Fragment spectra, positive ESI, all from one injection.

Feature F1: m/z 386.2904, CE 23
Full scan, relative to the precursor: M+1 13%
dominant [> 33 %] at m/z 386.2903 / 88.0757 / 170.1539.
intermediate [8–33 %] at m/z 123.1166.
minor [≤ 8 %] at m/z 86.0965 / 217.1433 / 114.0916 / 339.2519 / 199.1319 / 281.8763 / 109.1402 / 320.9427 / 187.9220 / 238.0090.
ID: [M+H]+ of C21H39NO5; a weak lead is COC(=O)CCCCCCCCC(=O)OC1CC(C)(C)N(OC)C(C)(C)C1 or something close to it. Likely class: Fatty Acyls. Retention 1.8 min.
Annotated peaks: m/z 86.0965 C5H12N+; m/z 88.0757 C4H10NO+; m/z 114.0916 C6H12NO+; m/z 123.1166 C9H15+; m/z 170.1539 C10H20NO+; m/z 199.1319 C11H19O3+; m/z 217.1433 C11H21O4+; m/z 339.2519 C20H35O4+ loss of CH5NO; m/z 386.2903 C21H40NO5+ (precursor)

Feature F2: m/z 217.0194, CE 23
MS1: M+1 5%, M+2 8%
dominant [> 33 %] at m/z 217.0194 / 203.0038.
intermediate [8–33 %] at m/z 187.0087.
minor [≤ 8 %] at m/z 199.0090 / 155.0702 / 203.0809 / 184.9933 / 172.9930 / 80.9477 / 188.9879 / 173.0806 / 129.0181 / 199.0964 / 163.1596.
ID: Neutral losses: H2O to 199.0090, CH2O to 187.0087. Ranked ion formulas (unconfirmed): C7H10N2O2PS+ (score 0.15, explains 64%). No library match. Retention 1.9 min.

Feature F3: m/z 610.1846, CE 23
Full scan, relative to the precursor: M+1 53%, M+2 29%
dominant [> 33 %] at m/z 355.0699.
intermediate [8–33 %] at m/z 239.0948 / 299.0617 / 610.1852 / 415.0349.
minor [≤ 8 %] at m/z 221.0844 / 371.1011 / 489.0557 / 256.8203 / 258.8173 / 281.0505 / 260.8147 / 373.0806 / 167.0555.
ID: Reads as siloxane background ion. Retention 1.9 min.

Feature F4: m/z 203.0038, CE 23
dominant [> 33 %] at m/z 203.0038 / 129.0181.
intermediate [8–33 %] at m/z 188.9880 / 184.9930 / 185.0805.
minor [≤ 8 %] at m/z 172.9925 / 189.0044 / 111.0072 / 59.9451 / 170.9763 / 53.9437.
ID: Neutral losses: H2O to 184.9930. No formula scored well. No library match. Retention 1.9 min.

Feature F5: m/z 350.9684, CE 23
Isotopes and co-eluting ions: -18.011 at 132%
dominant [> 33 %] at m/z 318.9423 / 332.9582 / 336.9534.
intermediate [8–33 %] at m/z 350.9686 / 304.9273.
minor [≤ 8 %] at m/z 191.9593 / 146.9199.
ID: Reads as inorganic or metal-containing ion. Retention 1.9 min.

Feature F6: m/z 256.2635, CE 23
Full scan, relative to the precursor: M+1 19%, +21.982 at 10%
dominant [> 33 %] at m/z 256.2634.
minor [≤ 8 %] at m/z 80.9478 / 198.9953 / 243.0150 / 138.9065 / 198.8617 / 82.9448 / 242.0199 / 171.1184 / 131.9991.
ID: Tentative composition C16H34NO+. A better scan would help confirm this. Retention 1.8 min.

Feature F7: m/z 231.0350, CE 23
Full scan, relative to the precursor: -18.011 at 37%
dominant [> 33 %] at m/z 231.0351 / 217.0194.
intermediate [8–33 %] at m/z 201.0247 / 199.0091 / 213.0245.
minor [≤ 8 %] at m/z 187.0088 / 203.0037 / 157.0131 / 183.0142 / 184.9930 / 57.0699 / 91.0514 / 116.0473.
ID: Reads as metal adduct ion. Retention 1.9 min.

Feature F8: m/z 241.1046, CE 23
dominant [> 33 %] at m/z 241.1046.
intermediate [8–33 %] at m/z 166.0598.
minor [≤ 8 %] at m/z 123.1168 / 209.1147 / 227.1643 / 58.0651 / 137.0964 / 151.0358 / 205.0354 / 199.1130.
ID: No formula scored well. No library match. The spectrum may be mixed. Retention 1.9 min.

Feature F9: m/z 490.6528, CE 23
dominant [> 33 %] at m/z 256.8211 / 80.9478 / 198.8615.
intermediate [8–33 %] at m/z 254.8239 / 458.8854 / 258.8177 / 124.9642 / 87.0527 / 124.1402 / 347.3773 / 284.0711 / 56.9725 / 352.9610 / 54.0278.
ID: Reads as inorganic or metal-containing ion. Retention 1.8 min.

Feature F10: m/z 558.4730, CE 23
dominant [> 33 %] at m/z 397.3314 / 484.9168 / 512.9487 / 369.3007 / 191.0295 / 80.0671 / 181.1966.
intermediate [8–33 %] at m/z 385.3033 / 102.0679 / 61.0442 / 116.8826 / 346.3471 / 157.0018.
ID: Tentative composition C32H64NO6+. Retention 1.9 min.

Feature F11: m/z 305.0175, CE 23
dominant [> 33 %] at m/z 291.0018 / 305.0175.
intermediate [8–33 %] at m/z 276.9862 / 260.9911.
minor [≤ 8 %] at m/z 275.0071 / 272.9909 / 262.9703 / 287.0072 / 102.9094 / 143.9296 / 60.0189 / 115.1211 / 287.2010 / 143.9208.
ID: Reads as metal adduct ion. The spectrum may be mixed. Retention 1.9 min.

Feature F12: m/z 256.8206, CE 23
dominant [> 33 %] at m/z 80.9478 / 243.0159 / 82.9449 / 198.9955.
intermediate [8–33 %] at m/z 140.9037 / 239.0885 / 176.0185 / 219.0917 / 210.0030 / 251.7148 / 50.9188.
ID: Reads as inorganic or metal-containing ion. A better scan would help confirm this. The spectrum may be mixed. Retention 1.8 min.

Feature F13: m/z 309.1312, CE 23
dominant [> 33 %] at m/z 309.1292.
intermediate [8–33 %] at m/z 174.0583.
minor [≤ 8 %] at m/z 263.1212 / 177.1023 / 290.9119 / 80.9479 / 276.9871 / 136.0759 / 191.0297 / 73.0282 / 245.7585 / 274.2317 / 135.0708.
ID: Tentative composition C14H22NaO6+. This ion alone may not settle the call. The spectrum may be mixed. Retention 1.8 min.

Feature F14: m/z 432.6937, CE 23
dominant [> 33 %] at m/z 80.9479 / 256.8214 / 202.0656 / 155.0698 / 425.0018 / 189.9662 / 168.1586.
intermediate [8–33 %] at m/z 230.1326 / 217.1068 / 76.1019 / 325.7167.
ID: Reads as inorganic or metal-containing ion. A better scan would help confirm this. Retention 1.9 min.

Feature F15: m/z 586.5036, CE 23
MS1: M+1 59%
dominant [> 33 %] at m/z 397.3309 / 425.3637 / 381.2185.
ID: C34H68NO6+; most likely C34H64O6 as [M+NH4]+. No structure assigned. Retention 1.9 min.

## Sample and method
Species: Homo sapiens
Acquired on: Thermo Orbitrap Exploris 240
Material: cultured fibroblast cells
Time: 72 hours post infection
Treatment: HCMV infection (TB40/E-GFP)
Strain: HFF-hTERT fibroblasts
Title: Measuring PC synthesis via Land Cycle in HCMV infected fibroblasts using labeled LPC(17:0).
